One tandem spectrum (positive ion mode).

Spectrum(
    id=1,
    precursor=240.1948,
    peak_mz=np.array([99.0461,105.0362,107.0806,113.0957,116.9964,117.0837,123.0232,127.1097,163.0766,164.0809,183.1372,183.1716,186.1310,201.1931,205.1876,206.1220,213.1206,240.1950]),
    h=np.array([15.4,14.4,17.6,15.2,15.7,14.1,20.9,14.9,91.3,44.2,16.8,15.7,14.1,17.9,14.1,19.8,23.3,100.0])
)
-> Ion formula probably C14H26NO2+. Another ion of the same compound would help confirm this. Some main peaks are unassigned, so the spectrum may be mixed. Eluted at 5.2 min.

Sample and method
Sample origin: Homo sapiens
Acquired on: maXis
Sample: material: skin swab; method: reverse phase C18, positive ESI, maXis II; clinical group: deceased; treatment: decomposition of donor body outdoors; extract: 80% methanol
Dataset: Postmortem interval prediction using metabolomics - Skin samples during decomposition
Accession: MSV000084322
